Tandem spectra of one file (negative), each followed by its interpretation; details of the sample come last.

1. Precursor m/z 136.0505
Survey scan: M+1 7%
(93.033,100) | (136.051,50) C6H6N3O- precursor | (118.040,22) C6H4N3- (H2O lost) | (67.029,22) C3H3N2- (C3H3NO lost) | (65.013,20) C3HN2- (C3H5NO lost) | (96.032,16) C4H4N2O-• | (106.040,15) C5H4N3- (CH2O lost) | (108.056,14) C5H6N3- (CO lost) | (109.040,14) C5H5N2O- (HCN lost) | (66.009,13) | (77.013,12) C4HN2- (C2H5NO lost) | (65.997,11) C3NO- (C3H6N2 lost) | (61.987,8) | (94.040,7) C4H4N3- (C2H2O lost) | (52.955,6)
Assignment: Tentative composition C6H6N3O-. Confidence 0.88. Eluted at 183 s. CE 35.

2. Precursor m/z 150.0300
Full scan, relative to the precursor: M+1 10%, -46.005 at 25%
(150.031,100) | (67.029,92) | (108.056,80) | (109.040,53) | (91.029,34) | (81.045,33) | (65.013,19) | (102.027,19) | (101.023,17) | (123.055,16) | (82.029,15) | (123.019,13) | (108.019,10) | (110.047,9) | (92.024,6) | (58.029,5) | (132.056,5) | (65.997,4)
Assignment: Mass differences fit HCN to 123.019, C2H2O to 108.019, CH4S to 102.027. By mass alone: 101.023 C4H5O3-, 91.029 C5H3N2-, 82.029 C4H4NO-, 67.029 C3H3N2-, 58.029 C2H4NO-. Eluted at 183 s. CE 35.

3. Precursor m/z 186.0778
(121.051,100) C5H5N4- (C4H3N lost) | (186.078,34) C9H8N5- precursor | (159.067,31) C8H7N4- (HCN lost) | (144.056,19) C8H6N3- (CH2N2 lost) | (132.056,17) C7H6N3- (C2H2N2 lost) | (101.023,15) | (65.013,13) C3HN2- | (145.051,9) C7H5N4- (C2H3N lost) | (120.056,9) C6H6N3- (C3H2N2 lost) | (61.987,9) | (91.029,5) C5H3N2- (C4H5N3 lost) | (106.040,5) C5H4N3- (C4H4N2 lost) | (118.040,5) C6H4N3- (C3H4N2 lost) | (66.009,5) | (144.043,4) | (105.045,4) C6H5N2- (C3H3N3 lost) | (80.916,4) | (160.051,4)
Assignment: Tentative composition C9H8N5-. This spectrum alone may not be enough to confirm it. Confidence 0.74. Eluted at 184 s. CE 35.

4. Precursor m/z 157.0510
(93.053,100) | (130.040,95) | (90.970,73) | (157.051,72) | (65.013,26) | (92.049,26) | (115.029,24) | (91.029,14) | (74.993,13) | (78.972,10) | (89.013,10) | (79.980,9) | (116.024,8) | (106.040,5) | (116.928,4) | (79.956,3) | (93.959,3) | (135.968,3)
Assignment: Tentative composition C7H9O4-. This spectrum alone may not be enough to confirm it. The spectrum may be mixed. Eluted at 185 s. CE 35.

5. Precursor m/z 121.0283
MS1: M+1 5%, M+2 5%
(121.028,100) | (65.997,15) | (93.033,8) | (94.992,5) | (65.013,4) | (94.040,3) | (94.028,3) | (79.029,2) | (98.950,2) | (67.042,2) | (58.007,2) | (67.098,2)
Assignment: Mass differences fit CO to 93.033. By mass alone: 79.029 C4H3N2-. Eluted at 185 s. CE 35.

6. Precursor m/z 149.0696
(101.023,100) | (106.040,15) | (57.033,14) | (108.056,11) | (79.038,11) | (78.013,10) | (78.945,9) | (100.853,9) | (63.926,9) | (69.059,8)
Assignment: By mass alone: 57.033 C3H5O-. The spectrum may be mixed. Eluted at 188 s. CE 35.

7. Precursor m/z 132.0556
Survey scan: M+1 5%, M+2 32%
(91.029,100) C5H3N2- (C2H3N lost) | (132.056,93) C7H6N3- precursor | (67.029,65) C3H3N2- (C4H3N lost) | (105.045,34) C6H5N2- (HCN lost) | (81.045,20) | (65.013,14) C3HN2- (C4H5N lost) | (64.018,8) C4H2N- (C3H4N2 lost) | (77.013,5) C4HN2- (C3H5N lost) | (50.002,5) C3N- (C4H6N2 lost) | (93.000,5) | (106.040,5) C5H4N3- (C2H2 lost) | (86.032,3)
Assignment: Tentative composition C7H6N3-. This spectrum alone may not be enough to confirm it. Confidence 0.62. Eluted at 189 s. CE 35.

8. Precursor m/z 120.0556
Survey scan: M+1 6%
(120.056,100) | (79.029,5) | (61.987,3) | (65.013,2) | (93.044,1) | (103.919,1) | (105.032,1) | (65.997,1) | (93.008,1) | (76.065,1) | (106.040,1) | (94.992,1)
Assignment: Mass differences fit HCN to 93.044, CO2 to 76.065. By mass alone: 93.044 C5H5N2-, 79.029 C4H3N2-. Eluted at 189 s. CE 35.

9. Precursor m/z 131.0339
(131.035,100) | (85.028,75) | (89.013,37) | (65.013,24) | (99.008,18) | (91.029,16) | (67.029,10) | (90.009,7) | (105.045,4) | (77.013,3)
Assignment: Mass differences fit CH2O2 to 85.028. By mass alone: 99.008 C4H3O3-, 85.028 C4H5O2-, 67.029 C3H3N2-. The spectrum may be mixed. Eluted at 192 s. CE 35.

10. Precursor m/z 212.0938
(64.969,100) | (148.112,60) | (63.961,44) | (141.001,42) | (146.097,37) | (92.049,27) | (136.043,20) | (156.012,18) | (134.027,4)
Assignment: By mass alone: 148.112 C10H14N-, 146.097 C10H12N-, 92.049 C6H6N-. The spectrum may be mixed. Eluted at 192 s. CE 35.

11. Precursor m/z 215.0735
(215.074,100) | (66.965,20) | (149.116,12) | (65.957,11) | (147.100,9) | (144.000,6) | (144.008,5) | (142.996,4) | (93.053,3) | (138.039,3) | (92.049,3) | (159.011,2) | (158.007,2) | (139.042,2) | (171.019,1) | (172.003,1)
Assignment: No annotation. Eluted at 196 s. CE 35.

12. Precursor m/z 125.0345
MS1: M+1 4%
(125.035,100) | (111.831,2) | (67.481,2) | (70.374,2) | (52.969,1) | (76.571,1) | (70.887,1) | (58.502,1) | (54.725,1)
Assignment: The ion is C5H5N2O2-. Possibly formed in the source. Eluted at 196 s. CE 35.

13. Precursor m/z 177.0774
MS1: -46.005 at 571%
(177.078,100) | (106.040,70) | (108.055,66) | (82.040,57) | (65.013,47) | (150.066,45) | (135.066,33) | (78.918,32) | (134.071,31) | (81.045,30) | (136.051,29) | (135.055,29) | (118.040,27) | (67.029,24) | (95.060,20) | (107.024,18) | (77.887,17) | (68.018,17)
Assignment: Tentative formulas, best first: C8H9N4O-, score 0.45. Mass differences fit HCN to 150.066, C2H2O to 135.066, HNCO to 134.071. By mass alone: 95.060 C5H7N2-, 82.040 C3H4N3-, 81.045 C4H5N2-, 67.029 C3H3N2-. Eluted at 197 s. CE 35.

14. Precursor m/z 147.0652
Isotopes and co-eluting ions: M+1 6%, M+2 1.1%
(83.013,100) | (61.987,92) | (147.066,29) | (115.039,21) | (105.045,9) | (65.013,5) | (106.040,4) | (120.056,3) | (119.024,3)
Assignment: Mass differences fit CH4O to 115.039. By mass alone: 115.039 C5H7O3-, 105.045 C6H5N2-. Eluted at 200 s. CE 35.

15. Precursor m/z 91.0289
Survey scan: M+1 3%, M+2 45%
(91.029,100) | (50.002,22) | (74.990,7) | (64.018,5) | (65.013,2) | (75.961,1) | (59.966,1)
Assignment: Mass differences fit HCN to 64.018. By mass alone: 64.018 C4H2N-. Eluted at 204 s. CE 35.

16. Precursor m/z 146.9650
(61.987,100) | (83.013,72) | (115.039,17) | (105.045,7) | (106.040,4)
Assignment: Unknown. The spectrum may be mixed. Eluted at 205 s. CE 35.

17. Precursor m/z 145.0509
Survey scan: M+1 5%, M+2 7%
(118.040,100) C6H4N3- (HCN lost) | (145.051,39) C7H5N4- precursor | (100.925,11) | (77.013,9) C4HN2- (C3H4N2 lost) | (99.080,7) | (99.007,7) | (83.045,4) | (92.071,3)
Assignment: C7H5N4-; most likely C7H6N4 as [M-H]-. No structure assigned. This scan alone may not settle the call. Confidence 0.75. Eluted at 206 s. CE 35.

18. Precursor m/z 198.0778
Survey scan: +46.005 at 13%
(171.067,100) C9H7N4- (HCN lost) | (198.078,45) C10H8N5- precursor | (157.051,35) C8H5N4- (C2H3N lost) | (156.056,35) C9H6N3- (CH2N2 lost) | (65.013,28) C3HN2- | (130.040,26) C7H4N3- (C3H4N2 lost) | (144.056,20) C8H6N3- (C2H2N2 lost) | (106.040,14) C5H4N3- (C5H4N2 lost) | (132.056,13) C7H6N3- (C3H2N2 lost) | (105.044,12) C6H5N2- (C4H3N3 lost) | (91.029,10) C5H3N2- | (158.059,10) | (116.025,9) | (129.045,8) C8H5N2- (C2H3N3 lost) | (141.001,7) | (155.036,6)
Assignment: Tentative composition C10H8N5-. Confidence 0.62. Eluted at 212 s. CE 35.

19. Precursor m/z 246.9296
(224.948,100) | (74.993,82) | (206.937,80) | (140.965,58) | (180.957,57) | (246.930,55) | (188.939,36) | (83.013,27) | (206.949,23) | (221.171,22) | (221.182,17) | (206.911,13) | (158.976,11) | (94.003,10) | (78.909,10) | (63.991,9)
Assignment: Likely inorganic or metal-containing ion. Confidence 0.80. Eluted at 215 s. CE 35.

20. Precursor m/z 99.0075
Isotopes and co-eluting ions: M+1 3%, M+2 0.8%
(99.008,100) C4H3O3- precursor | (55.018,29) C3H3O- (CO2 lost) | (71.013,11) C3H3O2- (CO lost) | (82.953,3)
Assignment: C4H3O3-; most likely C4H4O3 as [M-H]-. No structure assigned. Confidence 0.87. Eluted at 215 s. CE 35.
Possible structures for C4H4O3 [M-H]- (probability): Succinic anhydride, O=C1CCC(=O)O1: 0.30 | 3-acetyloxiran-2-one, CC(=O)C1OC1=O: 0.03 | not listed: 0.67

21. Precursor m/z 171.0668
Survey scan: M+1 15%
(171.067,100) C9H7N4- precursor | (144.056,42) C8H6N3- (HCN lost) | (65.013,35) C3HN2- | (105.045,24) C6H5N2- (C3H2N2 lost) | (130.040,21) C7H4N3- (C2H3N lost) | (89.013,21) | (96.959,18) | (127.075,14) | (81.045,6) | (129.045,6) C8H5N2- (CH2N2 lost) | (106.040,5) C5H4N3- (C4H3N lost) | (117.045,4) C7H5N2- (C2H2N2 lost) | (87.044,3) | (79.029,2) C4H3N2- (C5H4N2 lost) | (66.008,2) | (118.040,2) C6H4N3- (C3H3N lost) | (134.823,2) | (64.038,2)
Assignment: Tentative composition C9H7N4-. This spectrum alone may not be enough to confirm it. Confidence 0.80. Eluted at 219 s. CE 35.

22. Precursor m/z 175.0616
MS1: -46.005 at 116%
(156.943,100) | (134.035,96) C6H4N3O- (C2H3N lost) | (175.062,86) C8H7N4O- precursor | (133.051,75) C6H5N4- (C2H2O lost) | (65.013,64) C3HN2- | (148.051,59) C7H6N3O- (HCN lost) | (65.997,50) C3NO- | (106.040,50) C5H4N3- (C3H3NO lost) | (133.040,49) C7H5N2O- (CH2N2 lost) | (92.024,23) C4H2N3- (C4H5NO lost) | (107.024,22) C5H3N2O- (C3H4N2 lost) | (132.056,21) C7H6N3- (HNCO lost) | (81.045,18) C4H5N2- (C4H2N2O lost) | (66.009,16) | (105.044,16) C6H5N2- (C2H2N2O lost) | (66.927,14) | (72.883,12)
Assignment: The ion is C8H7N4O-. Confidence 0.90. Eluted at 222 s. CE 35.

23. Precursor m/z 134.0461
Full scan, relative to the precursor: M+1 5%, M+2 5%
(134.046,100) C5H4N5- precursor | (107.035,22) C4H3N4- (HCN lost) | (92.024,5) C4H2N3- (CH2N2 lost) | (65.013,1) C3HN2- (C2H3N3 lost)
Assignment: Likely Adenine, Nc1nc[nH]c2ncnc1-2 (C5H5N5, [M-H]-). This scan alone may not settle the call. Confidence 0.86. Eluted at 225 s. CE 35.
Possible structures for C5H5N5 [M-H]- (probability): Adenine, Nc1nc[nH]c2ncnc1-2: 0.86 | not listed: 0.14

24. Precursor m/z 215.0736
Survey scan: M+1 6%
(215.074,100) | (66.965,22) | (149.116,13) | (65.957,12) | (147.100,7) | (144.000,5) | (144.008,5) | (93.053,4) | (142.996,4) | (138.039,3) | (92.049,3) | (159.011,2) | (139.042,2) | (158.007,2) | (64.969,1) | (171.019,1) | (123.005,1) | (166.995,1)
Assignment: Not annotated. Eluted at 226 s. CE 35.

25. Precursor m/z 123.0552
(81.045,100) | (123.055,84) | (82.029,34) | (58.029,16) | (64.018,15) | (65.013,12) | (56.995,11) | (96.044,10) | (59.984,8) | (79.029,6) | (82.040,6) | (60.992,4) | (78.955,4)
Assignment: Mass differences fit C2H2O to 81.045. By mass alone: 82.029 C4H4NO-, 81.045 C4H5N2-, 79.029 C4H3N2-. The spectrum may be mixed. Eluted at 228 s. CE 35.

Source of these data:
Acquired on: Q Exactive
Preparation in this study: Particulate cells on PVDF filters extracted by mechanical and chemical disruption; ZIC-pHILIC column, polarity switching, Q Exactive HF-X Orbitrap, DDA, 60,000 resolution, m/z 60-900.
Material: standard mix of compounds in water
Method: HILIC negative mode DDA
Run type: standard
Run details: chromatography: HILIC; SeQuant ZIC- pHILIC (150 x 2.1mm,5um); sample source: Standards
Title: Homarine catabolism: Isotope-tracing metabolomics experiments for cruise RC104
